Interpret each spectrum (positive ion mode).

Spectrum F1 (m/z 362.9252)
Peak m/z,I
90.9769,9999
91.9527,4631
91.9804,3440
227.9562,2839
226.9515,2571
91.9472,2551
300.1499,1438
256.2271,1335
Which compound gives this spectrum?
Reads as inorganic or metal-containing ion. Observed at 11.6 min. CE 53.

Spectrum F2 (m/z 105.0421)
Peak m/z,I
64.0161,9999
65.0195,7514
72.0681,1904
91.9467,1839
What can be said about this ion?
Ion formula probably C4H6N2Na+. This scan alone may not settle the call. Some main peaks are unassigned, so the spectrum may be mixed. Observed at 11.5 min. CE 53.

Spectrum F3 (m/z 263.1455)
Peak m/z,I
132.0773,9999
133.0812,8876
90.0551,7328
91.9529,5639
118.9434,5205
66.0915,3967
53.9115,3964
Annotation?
Composition C8H19N6O4+; not identified further. This ion alone may not settle the call. Some main peaks are unassigned, so the spectrum may be mixed. Observed at 11.4 min. CE 53.

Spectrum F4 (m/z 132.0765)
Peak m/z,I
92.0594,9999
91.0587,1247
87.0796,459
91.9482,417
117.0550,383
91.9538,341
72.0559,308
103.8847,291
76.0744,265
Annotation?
Composition C4H10N3O2+; not identified further. This scan alone may not settle the call. Observed at 11.4 min. CE 53.

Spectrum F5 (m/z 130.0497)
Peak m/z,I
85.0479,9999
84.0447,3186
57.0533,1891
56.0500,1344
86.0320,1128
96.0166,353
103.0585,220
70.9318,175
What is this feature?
Composition C5H8NO3+; not identified further. Some main peaks are unassigned, so the spectrum may be mixed. Observed at 12.0 min. CE 53.

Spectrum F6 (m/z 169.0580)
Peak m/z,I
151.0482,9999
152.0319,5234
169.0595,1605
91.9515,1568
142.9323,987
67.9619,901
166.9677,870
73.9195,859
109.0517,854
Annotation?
Likely Glutamine, NC(=O)CCC(N)C(=O)O (C5H10N2O3, [M+Na]+). Likely class: Carboxylic acids and derivatives. This scan alone may not settle the call. Observed at 12.0 min. CE 53.
Peak assignments: 151.0482 C5H8N2NaO2+ (loss of H2O); 152.0319 C5H7NNaO3+ (loss of NH3); 169.0595 C5H10N2NaO3+ precursor
Possible structures for C5H10N2O3 [M+Na]+ (probability): Glutamine, NC(=O)CCC(N)C(=O)O (87%); something else (13%)

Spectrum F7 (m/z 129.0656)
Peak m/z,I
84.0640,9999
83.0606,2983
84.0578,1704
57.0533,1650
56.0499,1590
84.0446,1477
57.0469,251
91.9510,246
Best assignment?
Composition C5H9N2O2+; not identified further. Some main peaks are unassigned, so the spectrum may be mixed. Observed at 11.7 min. CE 53.

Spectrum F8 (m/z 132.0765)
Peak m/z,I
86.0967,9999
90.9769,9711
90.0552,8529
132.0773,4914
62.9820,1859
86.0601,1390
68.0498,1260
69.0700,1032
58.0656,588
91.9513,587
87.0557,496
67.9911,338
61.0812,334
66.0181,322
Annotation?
Likely Creatine, CN(CC(=O)O)C(=N)N (C4H9N3O2, [M+H]+). Some main peaks are unassigned, so the spectrum may be mixed. The spectrum may be mixed. Observed at 11.6 min. CE 53.

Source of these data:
Organism or sample type: Rattus norvegicus
MS platform: Thermo Q Exactive Orbitrap
Sample metadata: health: control (group housed); dose: 15 mg/kg/day; time: 3 weeks treatment; treatment: fluoxetine; material: serum; group: Control
Project: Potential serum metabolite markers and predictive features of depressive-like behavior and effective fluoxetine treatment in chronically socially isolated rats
